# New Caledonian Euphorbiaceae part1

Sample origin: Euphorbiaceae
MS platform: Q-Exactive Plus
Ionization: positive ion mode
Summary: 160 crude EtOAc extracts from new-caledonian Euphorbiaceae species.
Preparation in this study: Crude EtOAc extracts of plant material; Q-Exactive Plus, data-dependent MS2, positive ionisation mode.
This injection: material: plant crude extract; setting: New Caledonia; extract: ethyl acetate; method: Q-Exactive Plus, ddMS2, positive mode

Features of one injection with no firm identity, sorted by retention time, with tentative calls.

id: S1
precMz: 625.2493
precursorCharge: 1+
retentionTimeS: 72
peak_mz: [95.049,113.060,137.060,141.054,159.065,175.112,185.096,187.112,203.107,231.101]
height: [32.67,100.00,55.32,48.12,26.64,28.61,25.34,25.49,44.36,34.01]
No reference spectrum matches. No confident formula. By mass alone: 159.065 C7H11O4+, 141.054 C7H9O3+, 113.060 C6H9O2+, 95.049 C6H7O+.

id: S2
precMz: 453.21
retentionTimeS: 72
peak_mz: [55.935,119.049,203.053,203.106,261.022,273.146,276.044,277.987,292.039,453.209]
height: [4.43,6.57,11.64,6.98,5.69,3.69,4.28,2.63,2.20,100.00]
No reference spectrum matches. No confident formula.

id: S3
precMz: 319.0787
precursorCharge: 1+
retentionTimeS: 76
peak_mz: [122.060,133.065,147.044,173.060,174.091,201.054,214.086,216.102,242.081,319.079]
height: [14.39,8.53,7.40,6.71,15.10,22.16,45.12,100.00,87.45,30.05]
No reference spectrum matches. No confident formula. By mass alone: 122.060 C7H8NO+.

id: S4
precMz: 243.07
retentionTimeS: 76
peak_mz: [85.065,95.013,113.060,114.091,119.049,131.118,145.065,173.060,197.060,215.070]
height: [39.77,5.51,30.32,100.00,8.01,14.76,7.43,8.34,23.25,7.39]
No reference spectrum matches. No confident formula. By mass alone: 113.060 C6H9O2+, 95.013 C5H3O2+, 85.065 C5H9O+.

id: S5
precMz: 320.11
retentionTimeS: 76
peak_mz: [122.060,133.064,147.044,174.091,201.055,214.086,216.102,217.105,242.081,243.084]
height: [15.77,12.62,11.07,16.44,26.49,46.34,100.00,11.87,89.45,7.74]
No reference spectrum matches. No confident formula. By mass alone: 133.064 C9H9O+, 122.060 C7H8NO+.

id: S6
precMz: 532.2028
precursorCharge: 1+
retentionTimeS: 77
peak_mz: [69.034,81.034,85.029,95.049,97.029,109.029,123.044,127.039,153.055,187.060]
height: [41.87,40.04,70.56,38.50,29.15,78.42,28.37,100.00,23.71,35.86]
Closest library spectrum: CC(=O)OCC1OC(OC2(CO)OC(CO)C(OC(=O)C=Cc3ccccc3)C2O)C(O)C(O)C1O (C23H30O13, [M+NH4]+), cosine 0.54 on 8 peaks; too weak to name it. No confident formula. By mass alone: 153.055 C8H9O3+, 127.039 C6H7O3+, 123.044 C7H7O2+, 109.029 C6H5O2+, 97.029 C5H5O2+, 95.049 C6H7O+, 85.029 C4H5O2+, 81.034 C5H5O+.

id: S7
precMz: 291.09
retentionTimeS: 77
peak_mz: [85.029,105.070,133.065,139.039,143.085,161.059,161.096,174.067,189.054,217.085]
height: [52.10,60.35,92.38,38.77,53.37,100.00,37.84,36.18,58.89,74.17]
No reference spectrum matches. No confident formula. By mass alone: 143.085 C11H11+, 139.039 C7H7O3+, 105.070 C8H9+, 85.029 C4H5O2+.

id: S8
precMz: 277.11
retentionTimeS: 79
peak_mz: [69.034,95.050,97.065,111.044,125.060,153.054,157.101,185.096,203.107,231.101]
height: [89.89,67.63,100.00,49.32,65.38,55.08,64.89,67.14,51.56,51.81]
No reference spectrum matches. No confident formula. By mass alone: 157.101 C12H13+, 125.060 C7H9O2+, 111.044 C6H7O2+, 97.065 C6H9O+, 95.050 C6H7O+.

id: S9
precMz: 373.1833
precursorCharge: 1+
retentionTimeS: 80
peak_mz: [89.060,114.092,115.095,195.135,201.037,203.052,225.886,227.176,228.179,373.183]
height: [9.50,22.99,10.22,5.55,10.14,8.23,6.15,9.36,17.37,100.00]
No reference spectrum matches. No confident formula. By mass alone: 114.092 C6H12NO+, 89.060 C4H9O2+. Often a marker: 89.060 (polyethylene glycol unit); isomers are possible.

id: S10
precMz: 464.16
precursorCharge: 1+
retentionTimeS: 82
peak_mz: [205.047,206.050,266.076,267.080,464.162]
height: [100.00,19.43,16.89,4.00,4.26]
[M+Na]+ of C21H28O10; best candidate, uncertain: COc1cc(C(O)C(CO)Oc2c(OC)cc(C(O)C(O)CO)cc2OC)ccc1O. The selected precursor is its M+1 isotope peak. Confidence 0.55.

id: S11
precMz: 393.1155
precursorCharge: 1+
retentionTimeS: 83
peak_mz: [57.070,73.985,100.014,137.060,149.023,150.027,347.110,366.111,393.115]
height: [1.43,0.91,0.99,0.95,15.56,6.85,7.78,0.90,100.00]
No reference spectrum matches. No confident formula. By mass alone: 149.023 C8H5O3+. Often a marker: 149.023 (phthalate); isomers are possible.

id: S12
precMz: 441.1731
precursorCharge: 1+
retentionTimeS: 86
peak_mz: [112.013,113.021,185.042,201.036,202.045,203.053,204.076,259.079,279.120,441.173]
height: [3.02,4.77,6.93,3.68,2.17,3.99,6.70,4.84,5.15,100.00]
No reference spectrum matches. No confident formula.

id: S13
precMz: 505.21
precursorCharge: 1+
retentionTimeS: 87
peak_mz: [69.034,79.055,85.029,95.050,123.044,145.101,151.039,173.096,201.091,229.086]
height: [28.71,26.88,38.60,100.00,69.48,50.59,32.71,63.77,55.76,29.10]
Likely formula C22H30O12 ([M+NH4]+, ion C22H34NO12+). The selected precursor is its M+1 isotope peak. Confidence 0.76.

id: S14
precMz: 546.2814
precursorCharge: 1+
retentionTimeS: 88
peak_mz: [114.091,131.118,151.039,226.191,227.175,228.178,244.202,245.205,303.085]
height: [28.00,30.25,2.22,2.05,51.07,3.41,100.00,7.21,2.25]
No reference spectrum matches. No confident formula. By mass alone: 131.118 C6H15N2O+, 114.091 C6H12NO+.

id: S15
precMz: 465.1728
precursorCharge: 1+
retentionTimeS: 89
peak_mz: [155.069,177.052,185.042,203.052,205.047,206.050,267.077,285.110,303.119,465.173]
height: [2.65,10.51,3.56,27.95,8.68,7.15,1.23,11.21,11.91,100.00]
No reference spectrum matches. No confident formula.

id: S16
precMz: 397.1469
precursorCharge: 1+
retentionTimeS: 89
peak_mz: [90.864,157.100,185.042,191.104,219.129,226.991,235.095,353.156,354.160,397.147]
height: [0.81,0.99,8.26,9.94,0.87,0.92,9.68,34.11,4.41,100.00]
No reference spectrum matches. No confident formula.

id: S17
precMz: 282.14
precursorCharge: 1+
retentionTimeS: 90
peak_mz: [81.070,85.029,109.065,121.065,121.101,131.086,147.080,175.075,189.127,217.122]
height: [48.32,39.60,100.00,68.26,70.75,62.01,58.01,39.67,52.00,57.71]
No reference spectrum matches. No confident formula. By mass alone: 81.070 C6H9+.

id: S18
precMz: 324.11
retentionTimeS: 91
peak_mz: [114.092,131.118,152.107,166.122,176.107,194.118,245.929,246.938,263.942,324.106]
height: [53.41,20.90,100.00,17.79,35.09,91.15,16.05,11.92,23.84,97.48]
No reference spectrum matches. No confident formula. By mass alone: 152.107 C9H14NO+, 131.118 C6H15N2O+, 114.092 C6H12NO+.

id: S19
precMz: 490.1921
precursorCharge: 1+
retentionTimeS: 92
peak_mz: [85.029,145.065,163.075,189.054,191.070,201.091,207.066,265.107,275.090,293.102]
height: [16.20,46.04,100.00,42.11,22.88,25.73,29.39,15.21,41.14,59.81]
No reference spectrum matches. No confident formula. By mass alone: 145.065 C10H9O+, 85.029 C4H5O2+.

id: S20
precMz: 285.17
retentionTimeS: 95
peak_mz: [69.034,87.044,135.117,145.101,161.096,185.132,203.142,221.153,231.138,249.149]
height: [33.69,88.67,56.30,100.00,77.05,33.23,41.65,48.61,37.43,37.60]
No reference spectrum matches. No confident formula. By mass alone: 135.117 C10H15+, 87.044 C4H7O2+.

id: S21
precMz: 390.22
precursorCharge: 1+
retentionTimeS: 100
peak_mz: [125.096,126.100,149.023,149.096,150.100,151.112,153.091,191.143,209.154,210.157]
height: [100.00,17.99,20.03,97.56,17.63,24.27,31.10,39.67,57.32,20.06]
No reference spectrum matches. No confident formula. By mass alone: 153.091 C9H13O2+, 151.112 C10H15O+, 149.096 C10H13O+, 125.096 C8H13O+.

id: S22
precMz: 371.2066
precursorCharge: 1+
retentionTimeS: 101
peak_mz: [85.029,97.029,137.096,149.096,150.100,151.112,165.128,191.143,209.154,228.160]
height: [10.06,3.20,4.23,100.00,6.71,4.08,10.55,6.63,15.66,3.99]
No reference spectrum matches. No confident formula. By mass alone: 165.128 C11H17O+, 149.096 C10H13O+.

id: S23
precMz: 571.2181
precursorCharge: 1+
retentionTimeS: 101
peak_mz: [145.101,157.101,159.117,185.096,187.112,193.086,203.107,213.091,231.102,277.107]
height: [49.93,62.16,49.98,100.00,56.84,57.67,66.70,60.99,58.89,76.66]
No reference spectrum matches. No confident formula. By mass alone: 159.117 C12H15+, 157.101 C12H13+, 145.101 C11H13+.

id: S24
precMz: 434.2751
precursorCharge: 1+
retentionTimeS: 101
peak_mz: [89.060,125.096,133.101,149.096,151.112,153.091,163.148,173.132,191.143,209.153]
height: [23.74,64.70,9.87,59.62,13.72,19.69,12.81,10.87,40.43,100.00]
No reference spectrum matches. No confident formula. By mass alone: 173.132 C13H17+, 163.148 C12H19+, 151.112 C10H15O+, 133.101 C10H13+, 125.096 C8H13O+, 89.060 C4H9O2+. Often a marker: 89.060 (polyethylene glycol unit); isomers are possible.

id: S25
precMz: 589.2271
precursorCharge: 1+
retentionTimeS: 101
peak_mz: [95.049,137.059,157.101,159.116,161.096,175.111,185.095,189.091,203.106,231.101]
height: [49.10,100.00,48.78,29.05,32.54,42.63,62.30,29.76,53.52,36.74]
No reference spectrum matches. No confident formula. By mass alone: 159.116 C12H15+, 157.101 C12H13+, 95.049 C6H7O+.

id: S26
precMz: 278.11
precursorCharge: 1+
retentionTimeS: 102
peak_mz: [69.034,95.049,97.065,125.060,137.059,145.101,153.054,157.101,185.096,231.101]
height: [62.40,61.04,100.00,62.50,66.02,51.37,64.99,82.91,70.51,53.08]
Tentative composition C15H17O5+. The selected precursor is its M+1 isotope peak. Confidence 0.86.

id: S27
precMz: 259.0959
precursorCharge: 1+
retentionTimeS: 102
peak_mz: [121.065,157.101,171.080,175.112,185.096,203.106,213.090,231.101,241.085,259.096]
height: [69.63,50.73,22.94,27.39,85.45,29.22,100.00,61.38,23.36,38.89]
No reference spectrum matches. No confident formula. By mass alone: 171.080 C12H11O+, 157.101 C12H13+, 121.065 C8H9O+.

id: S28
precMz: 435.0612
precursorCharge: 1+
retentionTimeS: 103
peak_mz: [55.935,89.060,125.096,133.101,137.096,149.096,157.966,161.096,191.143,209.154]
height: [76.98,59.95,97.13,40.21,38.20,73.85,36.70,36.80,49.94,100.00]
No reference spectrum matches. No confident formula. By mass alone: 149.096 C10H13O+, 137.096 C9H13O+, 133.101 C10H13+, 125.096 C8H13O+, 89.060 C4H9O2+. Often a marker: 89.060 (polyethylene glycol unit); isomers are possible.

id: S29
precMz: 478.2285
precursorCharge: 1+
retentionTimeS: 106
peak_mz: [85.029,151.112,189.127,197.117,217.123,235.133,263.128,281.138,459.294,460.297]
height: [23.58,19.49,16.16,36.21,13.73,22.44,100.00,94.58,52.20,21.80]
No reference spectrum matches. No confident formula. By mass alone: 151.112 C10H15O+, 85.029 C4H5O2+.

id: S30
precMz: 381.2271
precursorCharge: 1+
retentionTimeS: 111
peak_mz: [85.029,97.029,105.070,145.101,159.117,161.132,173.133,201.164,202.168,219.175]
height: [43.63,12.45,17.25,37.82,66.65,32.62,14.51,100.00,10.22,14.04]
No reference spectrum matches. No confident formula. By mass alone: 173.133 C13H17+, 161.132 C12H17+, 159.117 C12H15+, 145.101 C11H13+, 105.070 C8H9+, 97.029 C5H5O2+, 85.029 C4H5O2+.
